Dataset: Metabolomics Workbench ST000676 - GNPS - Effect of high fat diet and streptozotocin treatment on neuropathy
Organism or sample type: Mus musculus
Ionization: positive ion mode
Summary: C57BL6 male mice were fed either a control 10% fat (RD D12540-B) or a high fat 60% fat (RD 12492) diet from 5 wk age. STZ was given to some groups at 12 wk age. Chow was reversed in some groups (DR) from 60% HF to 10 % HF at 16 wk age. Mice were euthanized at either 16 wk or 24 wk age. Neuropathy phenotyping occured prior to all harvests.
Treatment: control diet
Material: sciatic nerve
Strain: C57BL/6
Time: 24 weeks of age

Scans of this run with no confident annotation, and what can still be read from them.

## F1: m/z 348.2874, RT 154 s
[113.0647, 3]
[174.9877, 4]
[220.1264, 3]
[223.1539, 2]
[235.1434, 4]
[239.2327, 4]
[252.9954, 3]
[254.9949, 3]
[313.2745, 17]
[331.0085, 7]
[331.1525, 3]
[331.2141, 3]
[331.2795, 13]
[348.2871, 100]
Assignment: The ion is C20H39NNaO2+. Another ion of the same compound would help confirm this.

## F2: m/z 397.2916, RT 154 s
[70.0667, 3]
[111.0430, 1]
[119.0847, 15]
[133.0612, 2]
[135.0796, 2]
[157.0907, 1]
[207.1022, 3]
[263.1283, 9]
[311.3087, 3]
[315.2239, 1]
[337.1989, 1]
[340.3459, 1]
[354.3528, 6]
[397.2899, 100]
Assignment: Low-mass fragments fit 119.0847 C9H11+.

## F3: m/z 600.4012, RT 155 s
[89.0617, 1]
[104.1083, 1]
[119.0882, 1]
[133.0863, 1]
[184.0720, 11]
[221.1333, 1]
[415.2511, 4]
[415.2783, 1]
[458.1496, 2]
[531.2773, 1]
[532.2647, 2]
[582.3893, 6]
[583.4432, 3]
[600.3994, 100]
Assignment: Ranked ion formulas (unconfirmed): C30H60NNaO7P+, score 0.61; C39H54NO4+, score 0.33. If right, neutral C30H60NO7P, [M+Na]+. Assuming C30H60NNaO7P+: fragment formulas: 582.3893 C30H58NNaO6P+, 415.2783 C19H44O7P+, 221.1333 C17H17+. Precursor loses H2O to 582.3893.

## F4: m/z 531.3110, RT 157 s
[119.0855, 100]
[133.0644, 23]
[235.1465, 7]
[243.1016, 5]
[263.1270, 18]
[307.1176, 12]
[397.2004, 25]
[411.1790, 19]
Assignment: Ranked ion formulas (unconfirmed): C34H43O5+, score 0.43. Low-mass fragments fit 119.0855 C9H11+.

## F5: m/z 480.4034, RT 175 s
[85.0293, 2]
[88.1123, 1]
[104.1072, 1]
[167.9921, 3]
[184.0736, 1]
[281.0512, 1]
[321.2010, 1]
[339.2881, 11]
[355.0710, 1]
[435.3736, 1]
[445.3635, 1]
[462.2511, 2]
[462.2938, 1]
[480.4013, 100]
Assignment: Ranked ion formulas (unconfirmed): C29H54NO4+, score 0.21. Low-mass fragments fit 104.1072 C5H14NO+, 88.1123 C5H14N+.

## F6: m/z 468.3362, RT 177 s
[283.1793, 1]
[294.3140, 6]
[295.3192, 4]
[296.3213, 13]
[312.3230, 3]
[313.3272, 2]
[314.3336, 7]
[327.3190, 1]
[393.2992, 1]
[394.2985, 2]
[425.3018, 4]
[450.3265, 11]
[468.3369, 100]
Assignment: Tentative composition C23H49NO6P+. What was isolated is the M+2 isotope of that ion.

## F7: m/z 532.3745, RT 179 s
[119.0853, 100] <C9H11+>
[120.0884, 38]
[133.0641, 21] <C9H9O+>
[134.0685, 7]
[263.1275, 13]
[264.1287, 10]
[307.1200, 7]
[308.1209, 6] <C10H24NNaO6P+>
[397.2032, 7]
[398.2036, 20]
[411.1779, 6]
[412.1840, 15]
[473.2997, 14] <C23H47NaO6P+ loss of C3H9N>
[532.3669, 31] <C26H56NNaO6P+ (precursor)>
Assignment: Tentatively the lipid LPC O-18:0 (C26H56NO6P, [M+Na]+). Another ion of the same compound would help confirm this. Estimated probability 0.64.

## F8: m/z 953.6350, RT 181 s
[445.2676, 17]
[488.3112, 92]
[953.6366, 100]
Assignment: Tentatively the lipid LPE O-18:1 (C23H48NO6P, [2M+Na]+). Another ion of the same compound would help confirm this. Estimated probability 0.62.

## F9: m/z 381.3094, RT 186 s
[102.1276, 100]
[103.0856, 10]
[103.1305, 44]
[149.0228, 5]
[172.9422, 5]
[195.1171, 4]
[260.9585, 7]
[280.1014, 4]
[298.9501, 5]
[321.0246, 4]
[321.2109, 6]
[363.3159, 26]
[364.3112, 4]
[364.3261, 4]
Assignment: Low-mass fragments fit 103.0856 C4H11N2O+, 102.1276 C6H16N+.

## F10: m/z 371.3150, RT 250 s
[57.0722, 4]
[59.0633, 8]
[71.0870, 5]
[83.0518, 5]
[101.0598, 14] <C5H9O2+>
[111.0450, 22]
[129.0546, 75] <C6H9O3+>
[147.0636, 20]
[241.1781, 20] <C14H25O3+>
[259.1918, 23]
[268.9755, 6]
[326.3403, 9]
[354.3538, 7]
[371.3155, 100] <C22H43O4+ (precursor)>
Assignment: The ion is C22H43O4+. A better scan would help confirm this. Estimated probability 0.97.

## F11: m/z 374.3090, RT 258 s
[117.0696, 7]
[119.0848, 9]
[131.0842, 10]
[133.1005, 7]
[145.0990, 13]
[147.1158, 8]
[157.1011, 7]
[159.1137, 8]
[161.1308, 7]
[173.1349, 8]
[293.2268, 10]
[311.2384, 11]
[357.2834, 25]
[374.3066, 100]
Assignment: Tentative composition C24H40NO2+.

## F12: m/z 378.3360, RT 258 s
[83.0878, 1]
[100.1115, 16] <C6H14N+>
[149.0253, 1]
[255.9816, 1]
[256.9639, 2]
[257.9669, 1]
[261.0400, 1]
[262.0552, 1]
[325.2259, 2]
[343.2933, 2]
[361.2343, 2]
[361.3030, 1]
[361.3257, 2]
[378.3337, 100] <C24H44NO2+ (precursor)>
Assignment: The ion is C24H44NO2+. A better scan would help confirm this. Estimated probability 0.92.

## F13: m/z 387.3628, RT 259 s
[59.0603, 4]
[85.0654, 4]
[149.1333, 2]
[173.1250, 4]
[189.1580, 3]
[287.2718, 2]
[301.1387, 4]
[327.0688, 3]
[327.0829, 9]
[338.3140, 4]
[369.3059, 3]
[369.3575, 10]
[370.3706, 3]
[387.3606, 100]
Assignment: Tentative composition C27H47O+.

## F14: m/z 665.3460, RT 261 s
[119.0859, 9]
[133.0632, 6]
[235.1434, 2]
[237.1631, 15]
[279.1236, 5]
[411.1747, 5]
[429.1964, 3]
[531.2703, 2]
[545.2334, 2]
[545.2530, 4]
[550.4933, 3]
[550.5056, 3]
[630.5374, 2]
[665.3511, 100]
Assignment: Low-mass fragments fit 119.0859 C9H11+.

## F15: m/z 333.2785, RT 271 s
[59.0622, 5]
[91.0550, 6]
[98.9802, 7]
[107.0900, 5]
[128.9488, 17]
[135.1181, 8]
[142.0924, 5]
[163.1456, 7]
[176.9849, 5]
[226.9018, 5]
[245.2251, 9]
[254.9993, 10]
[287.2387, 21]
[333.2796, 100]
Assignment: Tentative composition C22H37O2+.

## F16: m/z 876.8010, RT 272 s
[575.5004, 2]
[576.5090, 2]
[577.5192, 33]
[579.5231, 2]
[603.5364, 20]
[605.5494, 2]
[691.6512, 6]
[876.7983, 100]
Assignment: Tentative composition C50H106N3O8+. Another ion of the same compound would help confirm this.

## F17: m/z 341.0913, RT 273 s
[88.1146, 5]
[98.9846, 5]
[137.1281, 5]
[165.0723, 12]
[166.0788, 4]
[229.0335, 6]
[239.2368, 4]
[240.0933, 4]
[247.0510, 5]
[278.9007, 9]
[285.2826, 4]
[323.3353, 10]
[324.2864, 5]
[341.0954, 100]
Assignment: Unknown.

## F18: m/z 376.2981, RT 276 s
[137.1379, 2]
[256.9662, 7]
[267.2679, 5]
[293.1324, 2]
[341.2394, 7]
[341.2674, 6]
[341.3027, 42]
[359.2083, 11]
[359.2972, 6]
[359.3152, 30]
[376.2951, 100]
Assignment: The ion is C22H43KNO+. Another ion of the same compound would help confirm this.

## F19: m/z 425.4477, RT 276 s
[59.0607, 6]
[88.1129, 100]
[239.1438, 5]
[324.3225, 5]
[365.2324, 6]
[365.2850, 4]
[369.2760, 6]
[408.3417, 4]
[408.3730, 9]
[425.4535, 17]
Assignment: Ranked ion formulas (unconfirmed): C27H57N2O+, score 0.21. Low-mass fragments fit 88.1129 C5H14N+, 59.0607 C2H7N2+.

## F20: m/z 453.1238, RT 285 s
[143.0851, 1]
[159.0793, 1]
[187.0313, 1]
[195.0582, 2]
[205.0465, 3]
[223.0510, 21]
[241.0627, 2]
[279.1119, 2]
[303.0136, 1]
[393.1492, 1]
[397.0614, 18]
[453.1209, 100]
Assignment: Ranked ion formulas (unconfirmed): C22H21N4O5S+, score 0.14. Precursor loses C4H8 to 397.0614. Low-mass fragments fit 143.0851 C11H11+.

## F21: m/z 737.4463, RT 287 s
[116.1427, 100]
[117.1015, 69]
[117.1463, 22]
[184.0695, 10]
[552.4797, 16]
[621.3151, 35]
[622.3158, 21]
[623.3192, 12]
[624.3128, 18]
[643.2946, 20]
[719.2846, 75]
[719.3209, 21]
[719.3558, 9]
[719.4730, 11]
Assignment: Low-mass fragments fit 117.1015 C5H13N2O+, 116.1427 C7H18N+.

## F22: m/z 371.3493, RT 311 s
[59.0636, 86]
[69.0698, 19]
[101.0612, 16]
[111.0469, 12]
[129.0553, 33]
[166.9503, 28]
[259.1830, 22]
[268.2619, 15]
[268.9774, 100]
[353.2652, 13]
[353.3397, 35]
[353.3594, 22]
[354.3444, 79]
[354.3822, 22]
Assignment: Low-mass fragments fit 129.0553 C6H9O3+, 69.0698 C5H9+.

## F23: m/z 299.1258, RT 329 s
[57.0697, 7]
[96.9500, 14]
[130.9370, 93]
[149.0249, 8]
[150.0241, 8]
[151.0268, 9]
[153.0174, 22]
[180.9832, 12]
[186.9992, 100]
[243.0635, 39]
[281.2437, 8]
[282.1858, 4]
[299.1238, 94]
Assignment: Precursor loses C4H8 to 243.0635. Low-mass fragments fit 57.0697 C4H9+.

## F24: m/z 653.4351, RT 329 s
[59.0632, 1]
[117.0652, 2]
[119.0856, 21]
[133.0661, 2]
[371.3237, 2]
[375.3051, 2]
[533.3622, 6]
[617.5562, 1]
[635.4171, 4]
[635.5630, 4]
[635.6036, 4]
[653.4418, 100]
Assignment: Low-mass fragments fit 119.0856 C9H11+, 117.0652 C4H9N2O2+.

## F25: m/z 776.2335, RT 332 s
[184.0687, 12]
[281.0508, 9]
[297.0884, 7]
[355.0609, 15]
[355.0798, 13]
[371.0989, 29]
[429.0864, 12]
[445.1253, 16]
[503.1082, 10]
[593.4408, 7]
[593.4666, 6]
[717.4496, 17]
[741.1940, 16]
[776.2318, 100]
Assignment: Reads as siloxane background ion. A better scan would help confirm this. Estimated probability 0.93.

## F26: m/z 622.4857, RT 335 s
[184.0723, 21] <C5H15NO4P+>
[245.2240, 3]
[351.3839, 2]
[369.3896, 3]
[384.2458, 2]
[425.3957, 11] <C27H53O3+>
[443.4084, 5] <C27H55O4+>
[443.4280, 4]
[509.1869, 2]
[510.1896, 11]
[566.2400, 2]
[566.2598, 2]
[604.4704, 4] <C33H67NO6P+ loss of H2O>
[622.4782, 100] <C33H69NO7P+ (precursor)>
Assignment: C33H69NO7P+; most likely C33H68NO7P as [M+H]+. No structure assigned. A better scan would help confirm this. Estimated probability 0.70.

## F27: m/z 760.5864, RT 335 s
[184.0724, 15] <C5H15NO4P+>
[575.5034, 36] <C37H67O4+>
[760.5843, 100] <C42H83NO8P+ (precursor)>
Assignment: C42H83NO8P+; most likely C42H82NO8P as [M+H]+. No structure assigned. Class: Glycerophospholipids. Estimated probability 0.86.

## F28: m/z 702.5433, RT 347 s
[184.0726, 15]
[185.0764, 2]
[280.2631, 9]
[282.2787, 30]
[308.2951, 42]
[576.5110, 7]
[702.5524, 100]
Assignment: Ranked ion formulas (unconfirmed): C39H77NO7P+, score 0.82. If right, neutral C39H76NO7P, [M+H]+. Assuming C39H77NO7P+: fragment formulas: 576.5110 C33H71NO4P+, 308.2951 C20H38NO+, 282.2787 C18H36NO+, 280.2631 C18H34NO+, 184.0726 C5H15NO4P+.

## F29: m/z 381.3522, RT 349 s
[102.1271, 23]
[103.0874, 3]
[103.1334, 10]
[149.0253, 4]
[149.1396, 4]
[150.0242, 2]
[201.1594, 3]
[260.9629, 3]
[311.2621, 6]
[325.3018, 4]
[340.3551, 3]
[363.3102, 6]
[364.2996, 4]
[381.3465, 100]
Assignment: Low-mass fragments fit 149.1396 C5H17N4O+, 103.0874 C4H11N2O+, 102.1271 C6H16N+.
